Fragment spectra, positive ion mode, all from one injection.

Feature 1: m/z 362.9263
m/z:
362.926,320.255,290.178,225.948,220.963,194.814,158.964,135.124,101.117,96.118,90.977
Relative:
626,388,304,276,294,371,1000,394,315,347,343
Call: Reads as salt cluster ion (C5HO6F6Na4+). This scan alone may not settle the call. Retention 1431 s. CE 21.

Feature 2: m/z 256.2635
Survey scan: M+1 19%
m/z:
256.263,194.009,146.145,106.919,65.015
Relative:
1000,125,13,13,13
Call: Best ion formula, uncertain: C16H34NO+. Retention 1431 s. CE 21.

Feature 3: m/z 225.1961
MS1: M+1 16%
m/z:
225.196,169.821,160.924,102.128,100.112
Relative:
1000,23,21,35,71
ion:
C13H25N2O+ precursor,-,-,C6H16N+,C6H14N+
Call: C13H25N2O+; most likely C13H24N2O as [M+H]+. No structure assigned. Retention 1431 s. CE 21.
Ranked candidates for C13H24N2O [M+H]+: Dicyclohexylurea, O=C(NC1CCCCC1)NC1CCCCC1, p=36% | other, p=64%

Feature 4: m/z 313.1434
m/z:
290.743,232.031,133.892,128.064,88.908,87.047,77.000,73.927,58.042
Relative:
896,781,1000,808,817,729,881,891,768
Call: Best ion formula, uncertain: C19H21O4+. This scan alone may not settle the call. Some main peaks are unassigned, so the spectrum may be mixed. Retention 1431 s. CE 21.

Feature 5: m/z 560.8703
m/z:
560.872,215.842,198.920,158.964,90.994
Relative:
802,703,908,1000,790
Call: Likely inorganic or metal-containing ion. Retention 1431 s. CE 21.

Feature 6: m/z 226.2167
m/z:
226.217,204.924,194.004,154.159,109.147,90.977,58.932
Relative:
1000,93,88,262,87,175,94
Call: Best ion formula, uncertain: C14H28NO+. This scan alone may not settle the call. The spectrum may be mixed. Retention 1432 s. CE 21.

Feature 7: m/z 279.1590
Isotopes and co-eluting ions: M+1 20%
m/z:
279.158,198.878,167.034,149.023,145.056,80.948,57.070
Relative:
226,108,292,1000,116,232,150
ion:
C16H23O4+ precursor,-,C8H7O4+,C8H5O3+,-,-,C4H9+
Call: [M+H]+ of C16H22O4; best candidate, uncertain: MEHP, CCCCC(CC)COC(=O)c1ccccc1C(=O)O. Likely class: Benzene and substituted derivatives. Retention 1432 s. CE 21.
Ranked candidates for C16H22O4 [M+H]+: MEHP, CCCCC(CC)COC(=O)c1ccccc1C(=O)O, p=64% | Octyl hydrogen phthalate, CCCCCCCCOC(=O)c1ccccc1C(=O)O, p=4% | other, p=32%

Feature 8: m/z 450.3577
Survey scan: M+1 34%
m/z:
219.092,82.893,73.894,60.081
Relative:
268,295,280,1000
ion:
-,-,-,C3H10N+
Call: Best ion formula, uncertain: C27H48NO4+. Retention 1432 s. CE 21.

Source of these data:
Species: Homo sapiens; human cytomegalovirus
Mass spectrometer: Thermo Orbitrap Exploris 240
Strain: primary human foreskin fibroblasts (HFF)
Material: cultured primary fibroblast cells
Time: 72 hours post infection
Method: positive mode, reversed phase C18
Treatment: HCMV infection with vehicle (water)
This injection: dna synthesis inhibtor: H20 Time
Project: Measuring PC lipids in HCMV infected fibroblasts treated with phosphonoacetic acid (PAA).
